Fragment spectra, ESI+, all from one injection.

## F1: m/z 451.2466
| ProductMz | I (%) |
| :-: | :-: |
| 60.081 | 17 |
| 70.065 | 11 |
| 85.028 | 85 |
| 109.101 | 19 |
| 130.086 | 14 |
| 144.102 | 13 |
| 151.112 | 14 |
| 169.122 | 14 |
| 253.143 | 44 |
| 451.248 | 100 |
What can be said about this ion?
By mass alone: 169.122 C10H17O2+, 151.112 C10H15O+, 144.102 C7H14NO2+, 130.086 C6H12NO2+, 109.101 C8H13+, 85.028 C4H5O2+, 70.065 C4H8N+, 60.081 C3H10N+. Commonly read as 85.028 (the acylcarnitine marker), though other structures fit. Ranked ion formulas (unconfirmed): C20H39N2O7S+, score 0.11. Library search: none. Elutes at 174 s.

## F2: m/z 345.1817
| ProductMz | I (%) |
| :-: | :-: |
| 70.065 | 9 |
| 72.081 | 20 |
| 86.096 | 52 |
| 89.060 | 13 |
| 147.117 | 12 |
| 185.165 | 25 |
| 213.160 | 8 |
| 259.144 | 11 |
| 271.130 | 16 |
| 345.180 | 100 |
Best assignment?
Ion formula probably C19H25N2O4+. A better scan would help confirm this. Estimated probability 0.73. Elutes at 174 s.
Annotated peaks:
- 70.065 = C4H8N+
- 72.081 = C4H10N+
- 86.096 = C5H12N+
- 147.117 = C11H15+ loss of C8H10N2O4
- 213.160 = C11H21N2O2+ loss of C8H4O2
- 259.144 = C15H19N2O2+ loss of C4H6O2
- 345.180 = C19H25N2O4+ (precursor)

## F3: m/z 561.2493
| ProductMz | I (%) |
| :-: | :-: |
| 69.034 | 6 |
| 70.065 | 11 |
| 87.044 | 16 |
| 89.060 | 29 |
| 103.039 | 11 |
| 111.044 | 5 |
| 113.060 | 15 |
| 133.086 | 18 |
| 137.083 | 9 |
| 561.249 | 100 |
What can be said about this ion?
Ranked ion formulas (unconfirmed): C21H41N2O15+, score 0.81. Assuming C21H41N2O15+: peaks explained: 113.060 C6H9O2+, 111.044 C6H7O2+, 103.039 C4H7O3+, 89.060 C4H9O2+, 87.044 C4H7O2+, 70.065 C4H8N+, 69.034 C4H5O+. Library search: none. Elutes at 175 s.

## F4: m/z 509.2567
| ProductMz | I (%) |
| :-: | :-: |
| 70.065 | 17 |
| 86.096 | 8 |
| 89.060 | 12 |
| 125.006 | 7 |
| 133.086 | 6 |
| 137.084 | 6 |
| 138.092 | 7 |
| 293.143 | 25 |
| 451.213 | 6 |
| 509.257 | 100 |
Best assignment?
By mass alone: 138.092 C8H12NO+, 89.060 C4H9O2+, 86.096 C5H12N+, 70.065 C4H8N+. Commonly read as 89.060 (polyethylene glycol unit), 86.096 (leucine or isoleucine immonium), 70.065 (proline immonium), though other structures fit. No formula scored well. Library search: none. Elutes at 176 s.

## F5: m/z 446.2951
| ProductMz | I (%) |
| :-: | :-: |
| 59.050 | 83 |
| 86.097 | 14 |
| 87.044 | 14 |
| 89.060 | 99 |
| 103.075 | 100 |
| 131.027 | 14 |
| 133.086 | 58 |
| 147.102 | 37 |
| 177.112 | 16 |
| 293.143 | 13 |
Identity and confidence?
[M+NH4]+ of C19H40O10, probably nonaethylene glycol monomethyl ether, COCCOCCOCCOCCOCCOCCOCCOCCOCCO. Estimated probability 0.73. Elutes at 176 s.
Annotated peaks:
- 59.050 = C3H7O+
- 87.044 = C4H7O2+
- 89.060 = C4H9O2+
- 103.075 = C5H11O2+
- 147.102 = C7H15O3+
- 177.112 = C8H17O4+
Chance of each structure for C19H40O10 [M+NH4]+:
- nonaethylene glycol monomethyl ether, COCCOCCOCCOCCOCCOCCOCCOCCOCCO 73%
- not listed 27%

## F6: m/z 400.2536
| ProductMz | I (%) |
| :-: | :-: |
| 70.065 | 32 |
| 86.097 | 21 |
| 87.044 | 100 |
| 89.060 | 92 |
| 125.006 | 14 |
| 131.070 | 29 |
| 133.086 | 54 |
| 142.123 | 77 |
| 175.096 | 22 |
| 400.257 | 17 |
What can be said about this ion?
Ion formula probably C17H38NO9+. Estimated probability 0.59. Elutes at 177 s.
Annotated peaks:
- 87.044 = C4H7O2+
- 89.060 = C4H9O2+
- 131.070 = C6H11O3+
- 175.096 = C8H15O4+
- 400.257 = C17H38NO9+ (precursor)

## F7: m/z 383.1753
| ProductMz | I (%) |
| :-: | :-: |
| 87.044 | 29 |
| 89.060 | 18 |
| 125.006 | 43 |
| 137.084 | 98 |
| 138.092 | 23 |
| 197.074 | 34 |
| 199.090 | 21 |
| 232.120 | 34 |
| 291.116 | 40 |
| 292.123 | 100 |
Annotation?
By mass alone: 138.092 C8H12NO+, 89.060 C4H9O2+, 87.044 C4H7O2+. Commonly read as 89.060 (polyethylene glycol unit), though other structures fit. Ranked ion formulas (unconfirmed): C17H27N4O4S+, score 0.11. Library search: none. Elutes at 177 s.

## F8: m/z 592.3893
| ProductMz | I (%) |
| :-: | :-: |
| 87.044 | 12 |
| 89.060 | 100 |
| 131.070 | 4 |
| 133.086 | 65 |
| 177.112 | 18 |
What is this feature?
C26H58NO13+; most likely C26H54O13 as [M+NH4]+. No structure assigned. Estimated probability 0.77. Elutes at 178 s.
Annotated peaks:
- 87.044 = C4H7O2+
- 89.060 = C4H9O2+
- 131.070 = C6H11O3+
- 177.112 = C8H17O4+
Chance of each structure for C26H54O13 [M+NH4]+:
- CCOCCOCCOCCOCCOCCOCCOCCOCCOCCOCCOCCOCCO 43%
- OCCOCCOCCOCCOCCOCCCCOCCOCCOCCOCCOCCOCCO 5%
- not listed 52%

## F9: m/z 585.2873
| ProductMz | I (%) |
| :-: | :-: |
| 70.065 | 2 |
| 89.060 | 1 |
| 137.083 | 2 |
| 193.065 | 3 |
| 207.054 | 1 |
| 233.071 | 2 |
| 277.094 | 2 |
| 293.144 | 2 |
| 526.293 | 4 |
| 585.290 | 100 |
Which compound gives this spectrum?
By mass alone: 89.060 C4H9O2+, 70.065 C4H8N+. Commonly read as 89.060 (polyethylene glycol unit), 70.065 (proline immonium), though other structures fit. No formula scored well. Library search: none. Elutes at 178 s.

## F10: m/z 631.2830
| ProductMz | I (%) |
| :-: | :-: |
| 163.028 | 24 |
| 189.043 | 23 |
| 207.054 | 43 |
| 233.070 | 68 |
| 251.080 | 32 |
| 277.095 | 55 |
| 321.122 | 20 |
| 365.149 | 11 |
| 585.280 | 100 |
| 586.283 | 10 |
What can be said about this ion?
Precursor loses CH2O2 to 585.280. No formula scored well. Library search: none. Elutes at 178 s.

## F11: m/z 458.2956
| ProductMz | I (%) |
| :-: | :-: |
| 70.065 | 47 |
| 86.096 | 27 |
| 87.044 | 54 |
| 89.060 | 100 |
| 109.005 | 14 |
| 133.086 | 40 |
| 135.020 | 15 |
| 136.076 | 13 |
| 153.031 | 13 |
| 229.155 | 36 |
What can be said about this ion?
Ion formula C20H44NO10+; adduct and structure open. A better scan would help confirm this. Estimated probability 0.96. Elutes at 179 s.
Annotated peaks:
- 87.044 = C4H7O2+
- 89.060 = C4H9O2+

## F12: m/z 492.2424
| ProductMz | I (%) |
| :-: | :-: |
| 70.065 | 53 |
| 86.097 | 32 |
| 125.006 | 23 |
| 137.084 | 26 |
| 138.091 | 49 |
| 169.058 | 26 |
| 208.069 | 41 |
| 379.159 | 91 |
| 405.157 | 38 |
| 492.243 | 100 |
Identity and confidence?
C23H34N5O7+; most likely C23H33N5O7 as [M+H]+. No structure assigned. A better scan would help confirm this. Estimated probability 0.77. Elutes at 180 s.
Annotated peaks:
- 70.065 = C4H8N+
- 86.097 = C5H12N+
- 137.084 = C8H11NO+•
- 138.091 = C8H12NO+
- 492.243 = C23H34N5O7+ (precursor)
Chance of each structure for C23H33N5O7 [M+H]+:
- CC(C)C(NC(=O)C(N)CO)C(=O)NC(C(=O)NC(Cc1c[nH]c2ccccc12)C(=O)O)C(C)O (in silico) 11%
- not listed 89%

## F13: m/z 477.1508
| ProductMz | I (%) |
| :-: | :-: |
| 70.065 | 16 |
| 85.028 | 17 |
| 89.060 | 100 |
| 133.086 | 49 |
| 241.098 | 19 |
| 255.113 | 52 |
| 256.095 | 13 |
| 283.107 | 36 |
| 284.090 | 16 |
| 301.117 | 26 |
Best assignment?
C22H25N2O10+; most likely C22H24N2O10 as [M+H]+. No structure assigned. A better scan would help confirm this. Estimated probability 0.76. Elutes at 180 s.
Annotated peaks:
- 70.065 = C4H8N+
- 85.028 = C4H5O2+
- 89.060 = C4H9O2+
- 241.098 = C14H13N2O2+
- 255.113 = C15H15N2O2+
- 256.095 = C12H16O6+•
- 283.107 = C16H15N2O3+ loss of C6H10O7
- 284.090 = C13H16O7+•
- 301.117 = C16H17N2O4+ loss of C6H8O6

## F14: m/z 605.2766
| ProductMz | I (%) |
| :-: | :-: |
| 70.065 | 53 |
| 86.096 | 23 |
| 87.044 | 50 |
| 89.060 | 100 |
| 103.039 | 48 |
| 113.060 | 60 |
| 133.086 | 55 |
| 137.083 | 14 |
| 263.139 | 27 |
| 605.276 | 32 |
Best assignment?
Ranked ion formulas (unconfirmed): C23H45N2O16+, score 0.61. Assuming C23H45N2O16+: peaks explained: 263.139 C14H19N2O3+, 113.060 C6H9O2+, 103.039 C4H7O3+, 89.060 C4H9O2+, 87.044 C4H7O2+, 86.096 C5H12N+, 70.065 C4H8N+. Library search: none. Elutes at 181 s.

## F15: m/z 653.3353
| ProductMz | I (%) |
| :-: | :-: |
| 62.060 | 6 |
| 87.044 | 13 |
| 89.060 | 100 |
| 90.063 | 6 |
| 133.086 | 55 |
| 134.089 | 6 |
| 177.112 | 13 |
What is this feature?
By mass alone: 89.060 C4H9O2+, 87.044 C4H7O2+, 62.060 C2H8NO+. Commonly read as 89.060 (polyethylene glycol unit), though other structures fit. No formula scored well. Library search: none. Elutes at 182 s.

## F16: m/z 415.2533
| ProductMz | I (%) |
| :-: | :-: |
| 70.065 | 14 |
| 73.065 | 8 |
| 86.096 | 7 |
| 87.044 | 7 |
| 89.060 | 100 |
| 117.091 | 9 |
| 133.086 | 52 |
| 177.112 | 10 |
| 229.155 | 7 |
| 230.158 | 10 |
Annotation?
By mass alone: 117.091 C6H13O2+, 89.060 C4H9O2+, 87.044 C4H7O2+, 86.096 C5H12N+, 73.065 C4H9O+, 70.065 C4H8N+. Commonly read as 89.060 (polyethylene glycol unit), though other structures fit. No formula scored well. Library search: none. Elutes at 183 s.

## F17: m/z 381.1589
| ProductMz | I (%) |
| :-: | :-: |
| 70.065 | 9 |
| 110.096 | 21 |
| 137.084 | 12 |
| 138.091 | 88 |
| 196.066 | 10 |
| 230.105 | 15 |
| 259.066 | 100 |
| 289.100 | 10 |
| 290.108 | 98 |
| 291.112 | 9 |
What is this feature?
By mass alone: 138.091 C8H12NO+, 110.096 C7H12N+, 70.065 C4H8N+. Ranked ion formulas (unconfirmed): C17H25N4O4S+, score 0.15. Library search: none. Elutes at 183 s.

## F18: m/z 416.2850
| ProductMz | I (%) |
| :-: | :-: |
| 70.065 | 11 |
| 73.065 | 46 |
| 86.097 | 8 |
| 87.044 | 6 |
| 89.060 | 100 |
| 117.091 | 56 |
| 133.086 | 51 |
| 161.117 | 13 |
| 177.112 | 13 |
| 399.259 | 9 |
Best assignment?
[M+NH4]+ of C18H38O9, probably 3,6,9,12,15,18,21,24-octaoxahexacosan-1-ol, CCOCCOCCOCCOCCOCCOCCOCCOCCO. Estimated probability 0.74. Elutes at 184 s.
Annotated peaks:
- 73.065 = C4H9O+
- 87.044 = C4H7O2+
- 89.060 = C4H9O2+
- 117.091 = C6H13O2+
- 161.117 = C8H17O3+
- 177.112 = C8H17O4+
- 399.259 = C18H39O9+ loss of NH3
Chance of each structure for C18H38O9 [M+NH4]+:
- 3,6,9,12,15,18,21,24-octaoxahexacosan-1-ol, CCOCCOCCOCCOCCOCCOCCOCCOCCO 74%
- not listed 26%

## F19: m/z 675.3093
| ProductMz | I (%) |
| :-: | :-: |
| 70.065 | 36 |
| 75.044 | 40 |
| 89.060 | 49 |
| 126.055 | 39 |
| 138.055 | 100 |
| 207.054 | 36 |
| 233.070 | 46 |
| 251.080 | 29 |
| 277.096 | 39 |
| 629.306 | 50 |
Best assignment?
Precursor loses CH2O2 to 629.306. By mass alone: 138.055 C7H8NO2+, 126.055 C6H8NO2+, 89.060 C4H9O2+, 75.044 C3H7O2+, 70.065 C4H8N+. Commonly read as 89.060 (polyethylene glycol unit), 70.065 (proline immonium), though other structures fit. No formula scored well. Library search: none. Elutes at 184 s.

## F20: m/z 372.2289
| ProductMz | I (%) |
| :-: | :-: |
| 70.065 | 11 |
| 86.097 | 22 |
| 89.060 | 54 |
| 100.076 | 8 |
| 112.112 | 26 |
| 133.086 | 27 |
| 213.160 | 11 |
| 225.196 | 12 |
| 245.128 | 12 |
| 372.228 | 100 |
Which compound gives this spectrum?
By mass alone: 112.112 C7H14N+, 100.076 C5H10NO+, 89.060 C4H9O2+, 86.097 C5H12N+, 70.065 C4H8N+. Commonly read as 89.060 (polyethylene glycol unit), 86.097 (leucine or isoleucine immonium), 70.065 (proline immonium), though other structures fit. No formula scored well. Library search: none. Elutes at 184 s.

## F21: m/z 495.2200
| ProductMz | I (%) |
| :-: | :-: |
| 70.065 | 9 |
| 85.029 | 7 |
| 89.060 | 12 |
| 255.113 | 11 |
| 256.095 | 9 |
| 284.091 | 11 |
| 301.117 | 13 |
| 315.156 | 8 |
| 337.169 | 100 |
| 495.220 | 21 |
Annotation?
Ion formula probably C20H40KO11+. This ion alone may not settle the call. Elutes at 186 s.

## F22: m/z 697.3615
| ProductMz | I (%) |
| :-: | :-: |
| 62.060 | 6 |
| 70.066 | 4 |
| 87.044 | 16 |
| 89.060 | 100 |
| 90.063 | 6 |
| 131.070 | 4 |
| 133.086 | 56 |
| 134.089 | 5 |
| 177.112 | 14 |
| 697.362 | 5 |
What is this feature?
Ion formula probably C32H57O16+. A better scan would help confirm this. Estimated probability 0.69. Elutes at 187 s.
Annotated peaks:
- 87.044 = C4H7O2+
- 89.060 = C4H9O2+
- 131.070 = C6H11O3+
- 177.112 = C8H17O4+
- 697.362 = C32H57O16+ (precursor)

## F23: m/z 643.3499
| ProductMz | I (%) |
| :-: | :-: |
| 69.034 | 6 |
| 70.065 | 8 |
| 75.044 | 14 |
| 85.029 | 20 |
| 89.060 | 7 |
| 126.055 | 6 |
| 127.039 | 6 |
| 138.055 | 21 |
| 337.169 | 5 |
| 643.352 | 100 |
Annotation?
By mass alone: 138.055 C7H8NO2+, 127.039 C6H7O3+, 126.055 C6H8NO2+, 89.060 C4H9O2+, 85.029 C4H5O2+, 75.044 C3H7O2+, 70.065 C4H8N+, 69.034 C4H5O+. Commonly read as 89.060 (polyethylene glycol unit), 70.065 (proline immonium), though other structures fit. No formula scored well. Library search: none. Elutes at 187 s.

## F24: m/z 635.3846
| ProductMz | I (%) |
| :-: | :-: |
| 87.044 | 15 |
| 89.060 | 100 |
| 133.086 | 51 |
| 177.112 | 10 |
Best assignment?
[M+H]+ of C28H58O15, probably HO-PEG14-OH, OCCOCCOCCOCCOCCOCCOCCOCCOCCOCCOCCOCCOCCOCCO. Estimated probability 0.83. Elutes at 188 s.
Annotated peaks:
- 87.044 = C4H7O2+
- 89.060 = C4H9O2+
- 177.112 = C8H17O4+
Chance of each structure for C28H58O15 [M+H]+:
- HO-PEG14-OH, OCCOCCOCCOCCOCCOCCOCCOCCOCCOCCOCCOCCOCCOCCO 83%
- not listed 17%

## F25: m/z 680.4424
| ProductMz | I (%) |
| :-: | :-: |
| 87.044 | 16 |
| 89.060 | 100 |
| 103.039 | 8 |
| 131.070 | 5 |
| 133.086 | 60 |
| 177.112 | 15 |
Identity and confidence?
C30H66NO15+; most likely C30H62O15 as [M+NH4]+. No structure assigned. Estimated probability 0.87. Elutes at 188 s.
Annotated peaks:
- 87.044 = C4H7O2+
- 89.060 = C4H9O2+
- 103.039 = C4H7O3+
- 131.070 = C6H11O3+
- 177.112 = C8H17O4+
Chance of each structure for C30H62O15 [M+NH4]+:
- CCOCCOCCOCCOCCOCCOCCOCCOCCOCCOCCOCCOCCOCCOCCO 43%
- OCCOCCOCCOCCOCCOCCOCCCCOCCOCCOCCOCCOCCOCCOCCO 17%
- not listed 40%

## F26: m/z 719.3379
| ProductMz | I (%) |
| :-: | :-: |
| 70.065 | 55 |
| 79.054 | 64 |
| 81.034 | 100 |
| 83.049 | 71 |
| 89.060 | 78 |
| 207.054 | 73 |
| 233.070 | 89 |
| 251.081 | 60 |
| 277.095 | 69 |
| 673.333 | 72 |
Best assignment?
Precursor loses CH2O2 to 673.333. By mass alone: 89.060 C4H9O2+, 83.049 C5H7O+, 81.034 C5H5O+, 79.054 C6H7+, 70.065 C4H8N+. Commonly read as 89.060 (polyethylene glycol unit), 70.065 (proline immonium), though other structures fit. No formula scored well. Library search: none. Elutes at 189 s.

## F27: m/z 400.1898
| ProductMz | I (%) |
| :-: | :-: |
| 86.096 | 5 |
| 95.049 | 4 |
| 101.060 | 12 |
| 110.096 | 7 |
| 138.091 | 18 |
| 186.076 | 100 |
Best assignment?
By mass alone: 138.091 C8H12NO+, 110.096 C7H12N+, 101.060 C5H9O2+, 86.096 C5H12N+. Ranked ion formulas (unconfirmed): C18H30N3O5S+, score 0.48. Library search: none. Elutes at 190 s.

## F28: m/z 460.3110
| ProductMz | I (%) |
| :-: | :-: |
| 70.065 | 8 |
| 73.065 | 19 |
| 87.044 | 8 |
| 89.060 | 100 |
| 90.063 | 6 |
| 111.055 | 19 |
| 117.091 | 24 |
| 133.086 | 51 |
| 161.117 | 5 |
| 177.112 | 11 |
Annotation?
[M+NH4]+ of C20H42O10, probably PEG-10EO, CCOCCOCCOCCOCCOCCOCCOCCOCCOCCO. Estimated probability 0.72. Elutes at 191 s.
Annotated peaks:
- 73.065 = C4H9O+
- 87.044 = C4H7O2+
- 89.060 = C4H9O2+
- 117.091 = C6H13O2+
- 161.117 = C8H17O3+
- 177.112 = C8H17O4+
Chance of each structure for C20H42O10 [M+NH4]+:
- PEG-10EO, CCOCCOCCOCCOCCOCCOCCOCCOCCOCCO 72%
- not listed 28%

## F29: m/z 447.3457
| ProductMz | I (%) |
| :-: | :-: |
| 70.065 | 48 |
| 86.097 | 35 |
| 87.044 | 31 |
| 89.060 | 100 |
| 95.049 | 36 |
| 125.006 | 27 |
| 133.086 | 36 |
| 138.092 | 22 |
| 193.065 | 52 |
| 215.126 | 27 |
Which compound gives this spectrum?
By mass alone: 138.092 C8H12NO+, 95.049 C6H7O+, 89.060 C4H9O2+, 87.044 C4H7O2+, 86.097 C5H12N+, 70.065 C4H8N+. Commonly read as 89.060 (polyethylene glycol unit), 86.097 (leucine or isoleucine immonium), 70.065 (proline immonium), though other structures fit. No formula scored well. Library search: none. Elutes at 191 s.

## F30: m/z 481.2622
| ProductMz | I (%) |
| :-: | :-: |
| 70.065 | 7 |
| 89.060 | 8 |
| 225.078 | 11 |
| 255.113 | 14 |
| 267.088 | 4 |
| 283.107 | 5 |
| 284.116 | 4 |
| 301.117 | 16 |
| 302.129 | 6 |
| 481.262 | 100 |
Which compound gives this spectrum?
By mass alone: 89.060 C4H9O2+, 70.065 C4H8N+. Commonly read as 89.060 (polyethylene glycol unit), 70.065 (proline immonium), though other structures fit. No formula scored well. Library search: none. Elutes at 191 s.

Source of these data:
Organism: Homo sapiens
Acquired on: Q Exactive
Study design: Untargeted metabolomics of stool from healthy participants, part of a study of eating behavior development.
Sample: material: stool; extract: ethanol-water (9:1); method: C18 RP-UHPLC, Q Exactive, positive mode; clinical group: healthy
Title: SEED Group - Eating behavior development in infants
